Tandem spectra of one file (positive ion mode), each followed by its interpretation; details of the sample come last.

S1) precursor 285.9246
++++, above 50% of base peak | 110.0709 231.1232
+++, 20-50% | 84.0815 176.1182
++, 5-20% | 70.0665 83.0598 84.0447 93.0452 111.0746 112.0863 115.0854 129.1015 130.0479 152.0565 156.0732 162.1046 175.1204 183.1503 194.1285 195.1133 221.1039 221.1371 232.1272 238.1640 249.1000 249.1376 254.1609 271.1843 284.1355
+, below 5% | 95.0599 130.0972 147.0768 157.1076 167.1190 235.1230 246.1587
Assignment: Small ions: 84.0815 C5H10N+, 84.0447 C4H6NO+, 83.0598 C4H7N2+. Possible markers: 84.0815 (lysine or pipecolate immonium). No formula scored well. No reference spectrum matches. RT = 20 s

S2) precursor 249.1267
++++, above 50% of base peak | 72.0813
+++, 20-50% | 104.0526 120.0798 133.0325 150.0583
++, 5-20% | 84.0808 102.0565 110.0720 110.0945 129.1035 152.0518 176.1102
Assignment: [M+H]+ of C10H20N2O3S; a weak lead is CSCCC(NC(=O)C(N)C(C)C)C(=O)O or something close to it. Likely class: Carboxylic acids and derivatives. RT = 34 s.
Peak assignments: 176.1102: C8H18NOS+ (C2H3NO2 lost); 152.0518: C8H10NS+ (C2H11NO3 lost); 150.0583: C5H12NO2S+ (C5H9NO lost); 133.0325: C5H9O2S+; 104.0526: C4H10NS+; 84.0808: C5H10N+; 72.0813: C4H10N+

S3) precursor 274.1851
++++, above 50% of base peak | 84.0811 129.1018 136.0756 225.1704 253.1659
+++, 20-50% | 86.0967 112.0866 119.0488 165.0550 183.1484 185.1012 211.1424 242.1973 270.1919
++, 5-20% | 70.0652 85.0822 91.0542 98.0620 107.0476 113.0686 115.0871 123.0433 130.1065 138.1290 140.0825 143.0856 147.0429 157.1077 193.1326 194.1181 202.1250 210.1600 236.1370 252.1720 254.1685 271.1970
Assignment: Small ions: 157.1077 C6H13N4O+, 86.0967 C5H12N+, 84.0811 C5H10N+, 70.0652 C4H8N+. Possible markers: 86.0967 (leucine or isoleucine immonium), 84.0811 (lysine or pipecolate immonium), 70.0652 (proline immonium). No formula scored well. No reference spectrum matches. RT = 69 s

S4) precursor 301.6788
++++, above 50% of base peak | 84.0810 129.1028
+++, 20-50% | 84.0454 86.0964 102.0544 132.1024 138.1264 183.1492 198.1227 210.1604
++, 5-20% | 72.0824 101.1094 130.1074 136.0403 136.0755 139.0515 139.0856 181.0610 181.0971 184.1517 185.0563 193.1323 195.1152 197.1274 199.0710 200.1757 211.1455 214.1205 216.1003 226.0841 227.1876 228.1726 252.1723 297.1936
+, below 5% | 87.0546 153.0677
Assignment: Small ions: 86.0964 C5H12N+, 84.0810 C5H10N+. Possible markers: 86.0964 (leucine or isoleucine immonium), 84.0810 (lysine or pipecolate immonium). No formula scored well. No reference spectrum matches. RT = 72 s

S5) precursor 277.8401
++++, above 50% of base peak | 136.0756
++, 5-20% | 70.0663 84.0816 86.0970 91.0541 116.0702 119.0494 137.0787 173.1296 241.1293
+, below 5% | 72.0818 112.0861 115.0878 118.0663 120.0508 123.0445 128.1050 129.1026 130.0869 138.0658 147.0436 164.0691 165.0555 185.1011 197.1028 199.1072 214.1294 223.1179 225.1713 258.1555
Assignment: No formula scored well. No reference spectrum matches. RT = 39 s

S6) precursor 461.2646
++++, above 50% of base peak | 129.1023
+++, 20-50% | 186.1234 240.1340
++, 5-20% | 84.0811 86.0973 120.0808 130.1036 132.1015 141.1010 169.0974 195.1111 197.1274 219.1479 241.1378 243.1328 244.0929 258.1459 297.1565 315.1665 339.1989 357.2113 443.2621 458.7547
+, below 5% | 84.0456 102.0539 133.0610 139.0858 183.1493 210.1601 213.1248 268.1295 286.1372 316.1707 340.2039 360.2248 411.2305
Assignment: Small ions: 129.1023 C6H13N2O+, 86.0973 C5H12N+, 84.0811 C5H10N+. No formula scored well. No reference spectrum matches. RT = 64 s

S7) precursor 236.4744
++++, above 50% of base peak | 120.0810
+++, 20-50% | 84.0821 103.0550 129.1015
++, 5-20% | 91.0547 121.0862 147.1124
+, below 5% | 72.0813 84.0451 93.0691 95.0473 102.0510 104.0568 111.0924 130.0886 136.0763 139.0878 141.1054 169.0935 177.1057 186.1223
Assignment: No formula scored well. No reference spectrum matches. RT = 26 s

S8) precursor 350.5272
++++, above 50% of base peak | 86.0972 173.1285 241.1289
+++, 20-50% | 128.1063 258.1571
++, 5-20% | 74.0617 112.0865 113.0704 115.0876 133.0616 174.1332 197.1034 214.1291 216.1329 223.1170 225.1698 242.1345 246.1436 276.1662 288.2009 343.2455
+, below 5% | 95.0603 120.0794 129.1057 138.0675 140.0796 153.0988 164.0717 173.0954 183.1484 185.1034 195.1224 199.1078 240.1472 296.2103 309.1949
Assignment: Small ions: 113.0704 C5H9N2O+, 112.0865 C5H10N3+, 86.0972 C5H12N+. Possible markers: 86.0972 (leucine or isoleucine immonium). No formula scored well. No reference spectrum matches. RT = 107 s

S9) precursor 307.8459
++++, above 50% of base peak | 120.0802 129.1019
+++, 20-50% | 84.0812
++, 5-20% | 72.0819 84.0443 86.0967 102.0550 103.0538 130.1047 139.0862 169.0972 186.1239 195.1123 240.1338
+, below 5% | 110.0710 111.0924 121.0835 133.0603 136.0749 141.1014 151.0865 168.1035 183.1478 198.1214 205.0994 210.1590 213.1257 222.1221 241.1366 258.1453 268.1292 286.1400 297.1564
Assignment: Small ions: 103.0538 C8H7+, 102.0550 C4H8NO2+, 86.0967 C5H12N+, 84.0812 C5H10N+, 84.0443 C4H6NO+. Possible markers: 84.0812 (lysine or pipecolate immonium). No formula scored well. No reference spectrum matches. RT = 64 s

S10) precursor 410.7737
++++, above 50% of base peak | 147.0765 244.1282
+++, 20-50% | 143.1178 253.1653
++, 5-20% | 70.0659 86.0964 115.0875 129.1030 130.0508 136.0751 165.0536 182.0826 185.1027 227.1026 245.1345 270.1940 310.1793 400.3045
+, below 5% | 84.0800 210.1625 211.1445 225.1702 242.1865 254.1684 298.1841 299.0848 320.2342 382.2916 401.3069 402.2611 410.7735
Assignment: Small ions: 129.1030 C6H13N2O+, 115.0875 C5H11N2O+, 86.0964 C5H12N+, 70.0659 C4H8N+. No formula scored well. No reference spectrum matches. RT = 71 s

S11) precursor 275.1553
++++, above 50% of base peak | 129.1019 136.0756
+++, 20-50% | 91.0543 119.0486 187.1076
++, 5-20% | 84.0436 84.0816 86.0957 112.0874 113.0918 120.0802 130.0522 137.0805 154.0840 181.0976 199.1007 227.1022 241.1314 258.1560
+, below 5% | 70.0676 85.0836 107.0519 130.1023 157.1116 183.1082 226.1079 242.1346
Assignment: Small ions: 91.0543 C7H7+, 86.0957 C5H12N+, 84.0816 C5H10N+. Possible markers: 91.0543 (benzyl or tropylium), 84.0816 (lysine or pipecolate immonium). No formula scored well. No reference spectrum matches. RT = 25 s

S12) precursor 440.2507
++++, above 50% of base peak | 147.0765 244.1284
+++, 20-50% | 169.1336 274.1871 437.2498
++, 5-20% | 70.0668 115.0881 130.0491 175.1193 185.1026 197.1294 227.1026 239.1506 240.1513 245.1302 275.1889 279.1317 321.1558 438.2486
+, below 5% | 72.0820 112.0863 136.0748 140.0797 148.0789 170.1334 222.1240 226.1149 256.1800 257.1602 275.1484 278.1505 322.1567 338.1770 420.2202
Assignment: Tentative composition C20H34N5O6+. RT = 35 s.
Peak assignments: 321.1558: C15H21N4O4+; 278.1505: C14H20N3O3+; 274.1871: C11H24N5O3+; 244.1284: C10H18N3O4+; 239.1506: C11H19N4O2+; 227.1026: C10H15N2O4+; 197.1294: C10H17N2O2+; 185.1026: C7H13N4O2+; 175.1193: C6H15N4O2+; 169.1336: C9H17N2O+; 147.0765: C5H11N2O3+; 130.0491: C5H8NO3+

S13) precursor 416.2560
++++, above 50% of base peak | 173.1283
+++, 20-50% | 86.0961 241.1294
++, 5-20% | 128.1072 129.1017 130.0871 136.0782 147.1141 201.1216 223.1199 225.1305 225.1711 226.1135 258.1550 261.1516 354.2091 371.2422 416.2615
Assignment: Small ions: 128.1072 C7H14NO+, 86.0961 C5H12N+. Possible markers: 86.0961 (leucine or isoleucine immonium). No formula scored well. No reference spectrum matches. RT = 42 s

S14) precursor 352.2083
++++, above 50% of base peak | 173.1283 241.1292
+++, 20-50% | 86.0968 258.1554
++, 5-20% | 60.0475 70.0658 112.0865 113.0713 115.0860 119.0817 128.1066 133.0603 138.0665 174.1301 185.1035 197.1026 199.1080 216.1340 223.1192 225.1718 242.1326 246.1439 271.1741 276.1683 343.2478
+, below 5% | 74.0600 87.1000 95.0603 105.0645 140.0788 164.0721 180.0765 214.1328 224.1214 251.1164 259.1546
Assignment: Small ions: 115.0860 C5H11N2O+, 113.0713 C5H9N2O+, 112.0865 C5H10N3+, 86.0968 C5H12N+, 70.0658 C4H8N+. Possible markers: 86.0968 (leucine or isoleucine immonium). No formula scored well. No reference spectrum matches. RT = 105 s

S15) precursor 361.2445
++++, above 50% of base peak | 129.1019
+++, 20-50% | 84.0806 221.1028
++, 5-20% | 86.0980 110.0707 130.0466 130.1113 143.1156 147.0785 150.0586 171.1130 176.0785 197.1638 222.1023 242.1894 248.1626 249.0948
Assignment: Small ions: 110.0707 C5H8N3+, 84.0806 C5H10N+. Possible markers: 110.0707 (histidine immonium), 84.0806 (lysine or pipecolate immonium). No formula scored well. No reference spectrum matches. RT = 24 s

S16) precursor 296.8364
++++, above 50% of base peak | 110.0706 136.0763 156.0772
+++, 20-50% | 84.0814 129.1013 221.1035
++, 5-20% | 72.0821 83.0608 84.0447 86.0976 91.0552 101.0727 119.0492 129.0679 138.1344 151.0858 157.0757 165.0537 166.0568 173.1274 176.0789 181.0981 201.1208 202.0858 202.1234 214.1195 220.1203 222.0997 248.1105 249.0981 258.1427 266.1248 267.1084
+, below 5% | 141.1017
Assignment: Small ions: 84.0814 C5H10N+, 84.0447 C4H6NO+, 83.0608 C4H7N2+. Possible markers: 84.0814 (lysine or pipecolate immonium). No formula scored well. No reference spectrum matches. RT = 80 s

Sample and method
Source given for the study: food fermentation metagenome
Instrument: maXis
Preparation in this study: Standard ethanol extraction; C18 reversed-phase UHPLC on a Bruker maXis Impact, positive polarity LC-MS/MS.
Run details: food category: Cheese_cow_soft_not_bloomy; material: washed cheese; extract: ethanol; method: C18 RP-UHPLC, positive, maXis Impact
Dataset: GFOP - Food - Plate7 cheese
